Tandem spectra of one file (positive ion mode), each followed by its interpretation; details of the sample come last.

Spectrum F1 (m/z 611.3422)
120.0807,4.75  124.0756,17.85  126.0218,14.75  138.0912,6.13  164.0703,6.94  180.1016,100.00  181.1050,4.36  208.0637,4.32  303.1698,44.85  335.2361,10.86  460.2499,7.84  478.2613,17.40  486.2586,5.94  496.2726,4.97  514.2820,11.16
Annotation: Low-mass fragments fit 138.0912 C8H12NO+, 124.0756 C7H10NO+. Retention time: 313 s.

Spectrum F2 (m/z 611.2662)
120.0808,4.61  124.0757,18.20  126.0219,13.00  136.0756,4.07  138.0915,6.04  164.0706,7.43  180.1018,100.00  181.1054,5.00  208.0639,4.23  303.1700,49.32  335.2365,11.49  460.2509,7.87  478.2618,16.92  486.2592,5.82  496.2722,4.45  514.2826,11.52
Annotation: C26H47N2O10S2+; most likely C26H43NO10S2 as [M+NH4]+. No structure assigned. This scan alone may not settle the call. Retention time: 315 s.
Peak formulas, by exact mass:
m/z 120.0808 C8H10N+
m/z 124.0757 C7H10NO+
m/z 126.0219 C2H8NO3S+
m/z 136.0756 C8H10NO+
m/z 138.0915 C8H12NO+
m/z 164.0706 C9H10NO2+
m/z 180.1018 C10H14NO2+
m/z 208.0639 C7H14NO4S+
m/z 303.1700 C17H23N2O3+
m/z 478.2618 C22H40NO10+
m/z 514.2826 C26H44NO7S+

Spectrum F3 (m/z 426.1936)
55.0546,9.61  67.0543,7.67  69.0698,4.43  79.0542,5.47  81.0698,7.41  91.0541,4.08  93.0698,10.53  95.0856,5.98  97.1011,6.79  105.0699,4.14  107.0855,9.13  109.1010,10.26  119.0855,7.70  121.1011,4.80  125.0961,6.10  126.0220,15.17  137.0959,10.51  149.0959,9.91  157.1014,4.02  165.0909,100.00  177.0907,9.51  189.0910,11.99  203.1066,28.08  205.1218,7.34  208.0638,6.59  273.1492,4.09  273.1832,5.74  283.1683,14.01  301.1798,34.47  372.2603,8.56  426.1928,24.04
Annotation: C21H32NO6S+; most likely C21H31NO6S as [M+H]+. No structure assigned. Retention time: 317 s.
Peak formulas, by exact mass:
m/z 55.0546 C4H7+
m/z 67.0543 C5H7+
m/z 69.0698 C5H9+
m/z 79.0542 C6H7+
m/z 81.0698 C6H9+
m/z 91.0541 C7H7+
m/z 93.0698 C7H9+
m/z 95.0856 C7H11+
m/z 97.1011 C7H13+
m/z 105.0699 C8H9+
m/z 107.0855 C8H11+
m/z 109.1010 C8H13+
m/z 119.0855 C9H11+
m/z 121.1011 C9H13+
m/z 125.0961 C8H13O+
m/z 126.0220 C2H8NO3S+
m/z 137.0959 C9H13O+
m/z 149.0959 C10H13O+
m/z 157.1014 C12H13+
m/z 165.0909 C10H13O2+
m/z 177.0907 C11H13O2+
m/z 189.0910 C12H13O2+
m/z 203.1066 C13H15O2+
m/z 205.1218 C13H17O2+
m/z 208.0638 C7H14NO4S+
m/z 273.1492 C17H21O3+
m/z 283.1683 C19H23O2+
m/z 301.1798 C19H25O3+
m/z 426.1928 C21H32NO6S+ precursor

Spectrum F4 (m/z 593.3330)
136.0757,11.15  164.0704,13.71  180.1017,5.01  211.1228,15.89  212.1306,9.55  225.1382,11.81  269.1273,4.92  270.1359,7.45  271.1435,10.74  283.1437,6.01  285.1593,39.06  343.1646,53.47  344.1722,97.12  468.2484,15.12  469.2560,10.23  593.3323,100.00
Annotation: C33H45N4O6+; most likely C33H44N4O6 as [M+H]+. No structure assigned. Likely class: Tetrapyrroles and derivatives. Retention time: 317 s.
Peak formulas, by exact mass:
m/z 136.0757 C8H10NO+
m/z 164.0704 C9H10NO2+
m/z 180.1017 C10H14NO2+
m/z 211.1228 C14H15N2+
m/z 225.1382 C15H17N2+
m/z 269.1273 C16H17N2O2+
m/z 271.1435 C16H19N2O2+
m/z 283.1437 C17H19N2O2+
m/z 285.1593 C17H21N2O2+
m/z 343.1646 C19H23N2O4+
m/z 344.1722 C19H24N2O4+•
m/z 468.2484 C26H34N3O5+
m/z 593.3323 C33H45N4O6+ precursor
Structure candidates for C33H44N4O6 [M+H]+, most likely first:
17% CCC1=C(C)C(CC2=NC(=Cc3[nH]c(CC4NC(=O)C(C)C4CC)c(C)c3CCC(=O)O)C(CCC(=O)O)=C2C)NC1=O (in silico)
83% other

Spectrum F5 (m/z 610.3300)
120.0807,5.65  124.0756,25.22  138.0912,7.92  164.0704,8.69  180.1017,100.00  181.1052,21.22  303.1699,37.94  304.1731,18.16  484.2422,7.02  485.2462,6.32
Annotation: Tentative formulas, best first: C34H48N3O5S+ (97% of fragment height). Low-mass fragments fit 138.0912 C8H12NO+, 124.0756 C7H10NO+, 120.0807 C8H10N+. Retention time: 318 s.

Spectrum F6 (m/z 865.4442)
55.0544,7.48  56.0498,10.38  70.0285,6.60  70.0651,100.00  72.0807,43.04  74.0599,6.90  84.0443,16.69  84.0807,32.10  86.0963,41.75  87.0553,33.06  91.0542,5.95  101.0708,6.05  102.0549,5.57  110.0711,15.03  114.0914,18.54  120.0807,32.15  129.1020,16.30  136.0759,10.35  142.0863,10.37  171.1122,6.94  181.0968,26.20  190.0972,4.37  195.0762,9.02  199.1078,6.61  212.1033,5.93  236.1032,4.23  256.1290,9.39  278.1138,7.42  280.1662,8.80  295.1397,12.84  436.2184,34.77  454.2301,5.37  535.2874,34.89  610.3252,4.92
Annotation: Low-mass fragments fit 142.0863 C7H12NO2+, 136.0759 C8H10NO+, 129.1020 C6H13N2O+, 120.0807 C8H10N+, 114.0914 C6H12NO+, 110.0711 C5H8N3+, 102.0549 C4H8NO2+, 101.0708 C4H9N2O+, 91.0542 C7H7+, 87.0553 C3H7N2O+, 86.0963 C5H12N+, 84.0807 C5H10N+, 84.0443 C4H6NO+, 74.0599 C3H8NO+, 72.0807 C4H10N+, 70.0651 C4H8N+, 70.0285 C3H4NO+, 56.0498 C3H6N+, 55.0544 C4H7+. Retention time: 319 s.

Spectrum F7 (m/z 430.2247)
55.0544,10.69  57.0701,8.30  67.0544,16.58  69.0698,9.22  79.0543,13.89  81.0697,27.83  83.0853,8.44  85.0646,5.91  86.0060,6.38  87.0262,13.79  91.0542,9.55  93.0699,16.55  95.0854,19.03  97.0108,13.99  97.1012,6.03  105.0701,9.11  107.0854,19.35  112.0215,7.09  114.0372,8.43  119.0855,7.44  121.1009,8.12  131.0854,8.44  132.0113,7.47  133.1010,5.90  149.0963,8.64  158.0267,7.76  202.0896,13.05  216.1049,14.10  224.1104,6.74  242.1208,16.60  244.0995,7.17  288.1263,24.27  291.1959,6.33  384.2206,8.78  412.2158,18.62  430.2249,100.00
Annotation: Best ion formula, uncertain: C21H36NO6S+. Retention time: 320 s.
Peak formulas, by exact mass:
m/z 55.0544 C4H7+
m/z 57.0701 C4H9+
m/z 67.0544 C5H7+
m/z 69.0698 C5H9+
m/z 79.0543 C6H7+
m/z 81.0697 C6H9+
m/z 83.0853 C6H11+
m/z 85.0646 C5H9O+
m/z 86.0060 C3H4NS+
m/z 87.0262 C4H7S+
m/z 91.0542 C7H7+
m/z 93.0699 C7H9+
m/z 95.0854 C7H11+
m/z 97.0108 C5H5S+
m/z 97.1012 C7H13+
m/z 105.0701 C8H9+
m/z 107.0854 C8H11+
m/z 112.0215 C5H6NS+
m/z 114.0372 C5H8NS+
m/z 119.0855 C9H11+
m/z 121.1009 C9H13+
m/z 131.0854 C10H11+
m/z 132.0113 C4H6NO2S+
m/z 133.1010 C10H13+
m/z 149.0963 C10H13O+
m/z 158.0267 C6H8NO2S+
m/z 202.0896 C9H16NO2S+
m/z 216.1049 C10H18NO2S+
m/z 224.1104 C12H18NOS+
m/z 242.1208 C12H20NO2S+
m/z 244.0995 C11H18NO3S+
m/z 288.1263 C13H22NO4S+
m/z 291.1959 C18H27O3+
m/z 384.2206 C20H34NO4S+
m/z 412.2158 C21H34NO5S+
m/z 430.2249 C21H36NO6S+ precursor

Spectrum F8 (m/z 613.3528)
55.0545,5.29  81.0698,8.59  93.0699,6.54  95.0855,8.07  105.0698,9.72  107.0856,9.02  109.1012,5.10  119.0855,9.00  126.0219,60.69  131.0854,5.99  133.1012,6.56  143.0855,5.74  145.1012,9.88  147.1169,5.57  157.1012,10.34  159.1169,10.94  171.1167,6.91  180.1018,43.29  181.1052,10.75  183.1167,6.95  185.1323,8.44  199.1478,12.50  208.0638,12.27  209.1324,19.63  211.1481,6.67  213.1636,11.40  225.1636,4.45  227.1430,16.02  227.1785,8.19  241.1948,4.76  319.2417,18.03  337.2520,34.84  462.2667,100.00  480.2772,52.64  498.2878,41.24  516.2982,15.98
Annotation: Low-mass fragments fit 171.1167 C13H15+, 159.1169 C12H15+, 157.1012 C12H13+, 147.1169 C11H15+, 145.1012 C11H13+, 143.0855 C11H11+, 133.1012 C10H13+, 131.0854 C10H11+, 119.0855 C9H11+, 109.1012 C8H13+, 107.0856 C8H11+, 105.0698 C8H9+, 95.0855 C7H11+, 93.0699 C7H9+, 81.0698 C6H9+, 55.0545 C4H7+. Retention time: 321 s.

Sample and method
Sample origin: Mus musculus
Acquired on: Q Exactive
Dataset: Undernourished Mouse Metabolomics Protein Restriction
